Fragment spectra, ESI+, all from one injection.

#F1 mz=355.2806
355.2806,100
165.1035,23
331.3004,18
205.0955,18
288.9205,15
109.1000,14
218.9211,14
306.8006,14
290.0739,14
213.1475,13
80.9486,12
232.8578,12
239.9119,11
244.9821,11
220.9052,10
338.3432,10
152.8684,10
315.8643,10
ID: Best ion formula, uncertain: C19H40NaO4+. Another ion of the same compound would help confirm this. Some main peaks are unassigned, so the spectrum may be mixed. Elutes at 439 s.

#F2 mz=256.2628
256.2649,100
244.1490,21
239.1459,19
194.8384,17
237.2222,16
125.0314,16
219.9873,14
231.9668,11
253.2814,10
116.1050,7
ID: Best ion formula, uncertain: C16H34NO+. A better scan would help confirm this. Elutes at 440 s.

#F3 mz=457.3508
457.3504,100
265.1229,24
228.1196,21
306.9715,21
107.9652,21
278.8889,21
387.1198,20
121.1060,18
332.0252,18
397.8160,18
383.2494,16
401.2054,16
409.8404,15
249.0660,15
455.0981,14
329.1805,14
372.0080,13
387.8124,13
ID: Composition C24H50NaO6+; not identified further. Another ion of the same compound would help confirm this. Some main peaks are unassigned, so the spectrum may be mixed. Elutes at 452 s.

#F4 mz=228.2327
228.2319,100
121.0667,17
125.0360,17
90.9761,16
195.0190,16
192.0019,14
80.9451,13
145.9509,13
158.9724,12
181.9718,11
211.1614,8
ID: Best ion formula, uncertain: C14H30NO+. A better scan would help confirm this. Some main peaks are unassigned, so the spectrum may be mixed. Elutes at 453 s.

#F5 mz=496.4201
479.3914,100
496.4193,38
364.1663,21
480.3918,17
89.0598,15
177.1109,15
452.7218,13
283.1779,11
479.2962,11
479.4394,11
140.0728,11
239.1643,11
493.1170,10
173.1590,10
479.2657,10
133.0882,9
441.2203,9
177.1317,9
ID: Precursor loses NH3 to 479.3914. Fragment formulas: 480.3918 C25H54NO7+, 479.3914 C26H55O7+, 239.1643 C14H23O3+. Best ion formula, uncertain: C26H58NO7+. Confidence 0.57. Elutes at 457 s.
Possible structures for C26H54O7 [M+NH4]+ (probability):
- 3,6,9,12,15,18-Hexaoxadotriacontan-1-ol, CCCCCCCCCCCCCCOCCOCCOCCOCCOCCOCCO: 0.20
- not listed: 0.80

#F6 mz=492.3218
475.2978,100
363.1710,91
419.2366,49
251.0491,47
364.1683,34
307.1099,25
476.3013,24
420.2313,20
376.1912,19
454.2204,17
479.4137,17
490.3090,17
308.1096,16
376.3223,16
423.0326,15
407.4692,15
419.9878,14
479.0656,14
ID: Precursor loses NH3 to 475.2978. Best ion formula, uncertain: C28H47NO4P+. Another ion of the same compound would help confirm this. Confidence 0.56. Elutes at 457 s.

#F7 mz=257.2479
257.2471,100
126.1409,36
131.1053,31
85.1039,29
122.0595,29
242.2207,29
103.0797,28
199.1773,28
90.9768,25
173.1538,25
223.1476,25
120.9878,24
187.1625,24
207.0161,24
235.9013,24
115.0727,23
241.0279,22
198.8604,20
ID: Fragment formulas: 173.1538 C10H21O2+, 131.1053 C7H15O2+. Ion C16H33O2+, likely [M+H]+ of C16H32O2; structure open. Some main peaks are unassigned, so the spectrum may be mixed. Elutes at 472 s.

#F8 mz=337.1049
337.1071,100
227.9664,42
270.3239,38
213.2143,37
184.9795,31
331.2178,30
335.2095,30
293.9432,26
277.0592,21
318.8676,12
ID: Best ion formula, uncertain: C18H18NaO5+. Another ion of the same compound would help confirm this. Some main peaks are unassigned, so the spectrum may be mixed. Elutes at 473 s.

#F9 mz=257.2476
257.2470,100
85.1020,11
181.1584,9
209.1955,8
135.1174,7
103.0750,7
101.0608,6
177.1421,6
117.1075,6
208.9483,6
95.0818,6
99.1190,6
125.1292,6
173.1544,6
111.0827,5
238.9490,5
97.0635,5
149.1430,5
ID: Fragment formulas: 135.1174 C10H15+, 103.0750 C5H11O2+, 85.1020 C6H13+. Composition C16H33O2+; not identified further. Elutes at 474 s.

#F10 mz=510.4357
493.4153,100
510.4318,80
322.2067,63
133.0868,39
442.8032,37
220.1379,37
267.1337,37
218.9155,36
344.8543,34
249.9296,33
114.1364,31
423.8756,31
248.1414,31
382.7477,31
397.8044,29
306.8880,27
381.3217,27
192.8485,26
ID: Best ion formula, uncertain: C27H60NO7+. A better scan would help confirm this. Some main peaks are unassigned, so the spectrum may be mixed. Elutes at 478 s.

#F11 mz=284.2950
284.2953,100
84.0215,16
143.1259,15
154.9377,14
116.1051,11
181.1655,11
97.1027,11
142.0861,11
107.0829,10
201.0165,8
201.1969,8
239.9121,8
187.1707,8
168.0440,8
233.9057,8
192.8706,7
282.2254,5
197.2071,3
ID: Best ion formula, uncertain: C18H38NO+. Elutes at 480 s.

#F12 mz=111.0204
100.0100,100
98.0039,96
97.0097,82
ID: Ion C2H8O3P+, likely [M+H]+ of C2H7O3P; structure open. Some main peaks are unassigned, so the spectrum may be mixed. Elutes at 493 s.

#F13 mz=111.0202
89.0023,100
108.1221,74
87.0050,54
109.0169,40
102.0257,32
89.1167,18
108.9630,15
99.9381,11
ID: Best ion formula, uncertain: C2H8O3P+. Some main peaks are unassigned, so the spectrum may be mixed. Elutes at 500 s.

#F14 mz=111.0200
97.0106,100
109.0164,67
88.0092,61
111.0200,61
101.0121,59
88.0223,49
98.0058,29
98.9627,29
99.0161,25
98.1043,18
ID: Best ion formula, uncertain: C2H8O3P+. A better scan would help confirm this. Some main peaks are unassigned, so the spectrum may be mixed. Elutes at 502 s.

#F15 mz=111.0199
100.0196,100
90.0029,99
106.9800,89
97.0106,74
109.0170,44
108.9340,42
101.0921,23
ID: Best ion formula, uncertain: C2H8O3P+. A better scan would help confirm this. Some main peaks are unassigned, so the spectrum may be mixed. Elutes at 503 s.

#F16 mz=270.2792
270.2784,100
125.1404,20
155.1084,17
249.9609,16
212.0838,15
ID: Best ion formula, uncertain: C17H36NO+. Elutes at 506 s.

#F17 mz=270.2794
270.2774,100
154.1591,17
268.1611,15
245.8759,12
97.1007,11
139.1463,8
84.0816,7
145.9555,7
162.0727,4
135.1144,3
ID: Fragments: 154.1591 C10H20N+, 97.1007 C7H13+, 84.0816 C5H10N+. Best ion formula, uncertain: C17H36NO+. Elutes at 507 s.

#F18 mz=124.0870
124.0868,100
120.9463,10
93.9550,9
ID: Composition C6H10N3+; not identified further. A better scan would help confirm this. Elutes at 510 s.

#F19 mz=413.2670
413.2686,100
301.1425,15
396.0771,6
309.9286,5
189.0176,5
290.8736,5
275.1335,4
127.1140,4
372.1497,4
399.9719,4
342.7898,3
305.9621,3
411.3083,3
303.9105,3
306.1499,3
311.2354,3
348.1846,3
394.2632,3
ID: Composition C24H38NaO4+; not identified further. A better scan would help confirm this. Elutes at 523 s.

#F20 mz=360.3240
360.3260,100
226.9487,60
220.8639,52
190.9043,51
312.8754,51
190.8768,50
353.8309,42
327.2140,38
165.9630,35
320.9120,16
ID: Best ion formula, uncertain: C22H43NNaO+. Another ion of the same compound would help confirm this. Some main peaks are unassigned, so the spectrum may be mixed. Elutes at 523 s.

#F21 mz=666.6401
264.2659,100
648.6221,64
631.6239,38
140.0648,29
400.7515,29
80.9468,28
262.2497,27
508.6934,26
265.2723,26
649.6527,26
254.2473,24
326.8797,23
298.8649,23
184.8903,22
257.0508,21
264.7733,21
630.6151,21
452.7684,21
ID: Fragments: 630.6151 C42H80NO2+, 254.2473 C16H32NO+. Composition C42H84NO4+; not identified further. Some main peaks are unassigned, so the spectrum may be mixed. Elutes at 526 s.

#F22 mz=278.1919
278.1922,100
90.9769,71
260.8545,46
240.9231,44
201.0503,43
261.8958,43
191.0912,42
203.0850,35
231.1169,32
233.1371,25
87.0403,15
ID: Best ion formula, uncertain: C20H24N+. A better scan would help confirm this. Some main peaks are unassigned, so the spectrum may be mixed. Elutes at 529 s.

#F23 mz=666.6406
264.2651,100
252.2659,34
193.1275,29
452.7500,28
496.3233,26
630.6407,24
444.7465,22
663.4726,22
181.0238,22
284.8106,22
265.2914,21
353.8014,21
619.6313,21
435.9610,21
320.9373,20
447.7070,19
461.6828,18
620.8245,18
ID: Best ion formula, uncertain: C42H84NO4+. Some main peaks are unassigned, so the spectrum may be mixed. Elutes at 530 s.

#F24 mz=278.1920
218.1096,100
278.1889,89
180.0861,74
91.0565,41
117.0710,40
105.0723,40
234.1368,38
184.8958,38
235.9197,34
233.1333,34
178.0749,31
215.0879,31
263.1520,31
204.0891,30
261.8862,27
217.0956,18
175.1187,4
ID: Precursor loses C2H7N to 233.1333. Best ion formula, uncertain: C20H24N+. A better scan would help confirm this. Some main peaks are unassigned, so the spectrum may be mixed. Elutes at 531 s.

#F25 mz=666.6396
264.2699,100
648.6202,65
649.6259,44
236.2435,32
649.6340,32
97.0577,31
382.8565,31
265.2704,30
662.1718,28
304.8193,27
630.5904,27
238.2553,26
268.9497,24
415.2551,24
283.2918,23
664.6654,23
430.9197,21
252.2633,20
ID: A weak lead: Cer 42:1;O3, C42H83NO4, [M+H]+. Some main peaks are unassigned, so the spectrum may be mixed. Elutes at 531 s.

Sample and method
Organism listed for the study: Homo sapiens
Mass spectrometer: maXis
Preparation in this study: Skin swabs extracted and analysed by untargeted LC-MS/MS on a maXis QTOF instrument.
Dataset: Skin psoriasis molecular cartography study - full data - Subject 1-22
